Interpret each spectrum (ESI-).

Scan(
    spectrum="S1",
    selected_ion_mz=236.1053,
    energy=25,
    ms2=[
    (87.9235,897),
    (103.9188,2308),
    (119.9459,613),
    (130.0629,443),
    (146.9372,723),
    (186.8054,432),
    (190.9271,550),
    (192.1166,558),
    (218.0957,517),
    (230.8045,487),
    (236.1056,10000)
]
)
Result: Likely inorganic or metal-containing ion. Estimated probability 0.80. The spectrum may be mixed. Elutes at 1132 s.

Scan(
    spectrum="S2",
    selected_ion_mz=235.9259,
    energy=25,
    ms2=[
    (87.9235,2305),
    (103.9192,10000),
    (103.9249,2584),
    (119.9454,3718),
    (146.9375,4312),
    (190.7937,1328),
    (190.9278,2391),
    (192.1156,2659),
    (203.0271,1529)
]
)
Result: Likely inorganic or metal-containing ion. Estimated probability 0.80. Elutes at 1133 s.

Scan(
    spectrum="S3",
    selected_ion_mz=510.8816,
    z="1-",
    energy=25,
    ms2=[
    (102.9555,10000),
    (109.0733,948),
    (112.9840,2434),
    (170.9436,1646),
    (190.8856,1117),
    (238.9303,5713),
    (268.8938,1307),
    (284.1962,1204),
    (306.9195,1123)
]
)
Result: Likely inorganic or metal-containing ion. Estimated probability 0.80. Elutes at 1137 s.

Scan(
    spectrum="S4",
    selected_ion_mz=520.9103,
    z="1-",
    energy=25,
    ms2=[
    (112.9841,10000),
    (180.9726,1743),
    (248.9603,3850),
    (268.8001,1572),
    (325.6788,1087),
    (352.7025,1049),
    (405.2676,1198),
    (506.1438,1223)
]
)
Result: Likely inorganic or metal-containing ion. Estimated probability 0.80. Elutes at 1137 s.

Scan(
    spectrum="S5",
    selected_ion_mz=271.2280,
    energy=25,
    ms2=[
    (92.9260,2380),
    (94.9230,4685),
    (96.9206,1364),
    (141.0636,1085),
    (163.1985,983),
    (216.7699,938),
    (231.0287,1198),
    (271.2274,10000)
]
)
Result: Tentative composition C16H31O3-. A better scan would help confirm this. The spectrum may be mixed. Elutes at 1138 s.

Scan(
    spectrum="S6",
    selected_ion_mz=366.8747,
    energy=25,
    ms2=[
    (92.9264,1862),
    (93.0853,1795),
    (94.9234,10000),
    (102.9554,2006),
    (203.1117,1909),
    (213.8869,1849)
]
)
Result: Likely inorganic or metal-containing ion. Estimated probability 0.65. Elutes at 1139 s.

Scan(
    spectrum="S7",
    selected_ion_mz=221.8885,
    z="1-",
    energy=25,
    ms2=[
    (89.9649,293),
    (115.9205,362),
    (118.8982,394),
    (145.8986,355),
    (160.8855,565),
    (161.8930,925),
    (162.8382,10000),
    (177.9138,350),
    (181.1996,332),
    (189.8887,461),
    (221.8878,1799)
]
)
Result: Likely inorganic or metal-containing ion. Estimated probability 0.80. Elutes at 1142 s.

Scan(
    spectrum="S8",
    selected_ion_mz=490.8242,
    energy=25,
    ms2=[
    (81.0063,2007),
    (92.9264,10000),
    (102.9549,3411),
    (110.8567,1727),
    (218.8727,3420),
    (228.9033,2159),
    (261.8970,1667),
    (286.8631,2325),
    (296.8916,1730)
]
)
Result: Likely inorganic or metal-containing ion. Estimated probability 0.80. Elutes at 1142 s.

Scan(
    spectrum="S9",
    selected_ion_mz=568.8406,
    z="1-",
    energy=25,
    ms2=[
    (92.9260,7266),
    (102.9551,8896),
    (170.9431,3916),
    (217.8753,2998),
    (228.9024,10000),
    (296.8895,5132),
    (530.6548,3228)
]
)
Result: Likely inorganic or metal-containing ion. Estimated probability 0.80. Elutes at 1143 s.

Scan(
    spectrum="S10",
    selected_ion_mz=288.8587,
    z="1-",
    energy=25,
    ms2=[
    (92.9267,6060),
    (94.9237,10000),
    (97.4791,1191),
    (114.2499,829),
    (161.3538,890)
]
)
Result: Likely inorganic or metal-containing ion. Estimated probability 0.80. Elutes at 1143 s.

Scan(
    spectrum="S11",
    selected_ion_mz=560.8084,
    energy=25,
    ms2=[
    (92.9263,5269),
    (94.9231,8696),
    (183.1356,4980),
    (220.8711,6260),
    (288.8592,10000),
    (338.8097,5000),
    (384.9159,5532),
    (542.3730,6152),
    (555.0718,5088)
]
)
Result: Likely inorganic or metal-containing ion. Estimated probability 0.65. Elutes at 1144 s.

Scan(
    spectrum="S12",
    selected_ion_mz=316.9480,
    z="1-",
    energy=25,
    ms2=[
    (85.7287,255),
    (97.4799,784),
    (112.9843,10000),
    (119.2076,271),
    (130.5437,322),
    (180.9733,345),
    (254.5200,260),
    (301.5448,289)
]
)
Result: Reads as salt cluster ion (C5HO6F6Na2-). Estimated probability 0.95. Elutes at 1144 s.

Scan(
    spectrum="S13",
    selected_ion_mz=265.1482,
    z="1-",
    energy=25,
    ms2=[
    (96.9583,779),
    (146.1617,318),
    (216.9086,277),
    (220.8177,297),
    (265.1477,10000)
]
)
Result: Tentative composition C12H25O4S-. Elutes at 1145 s.

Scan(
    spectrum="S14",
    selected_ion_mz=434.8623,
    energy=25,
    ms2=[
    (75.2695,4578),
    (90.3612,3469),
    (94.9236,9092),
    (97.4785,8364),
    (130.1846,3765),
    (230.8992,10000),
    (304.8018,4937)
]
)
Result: Likely inorganic or metal-containing ion. A better scan would help confirm this. Estimated probability 0.78. Elutes at 1147 s.

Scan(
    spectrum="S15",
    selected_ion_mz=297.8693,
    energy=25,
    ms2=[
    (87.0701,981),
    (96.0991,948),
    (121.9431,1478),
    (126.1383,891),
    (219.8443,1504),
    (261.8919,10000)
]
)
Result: Likely inorganic or metal-containing ion. Estimated probability 0.80. Elutes at 1147 s.

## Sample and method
Source: Homo sapiens
Acquired on: Thermo Q Exactive Orbitrap
Study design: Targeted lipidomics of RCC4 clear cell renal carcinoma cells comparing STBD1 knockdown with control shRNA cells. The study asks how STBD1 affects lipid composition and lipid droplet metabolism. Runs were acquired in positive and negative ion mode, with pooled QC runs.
Sample metadata: genotype: STBD1 knockdown (shSTBD1); medium: DMEM with 10% fetal bovine serum; method: negative ion mode; extract: methanol-chloroform lipid extraction; material: renal cancer cells; strain: RCC4
Dataset: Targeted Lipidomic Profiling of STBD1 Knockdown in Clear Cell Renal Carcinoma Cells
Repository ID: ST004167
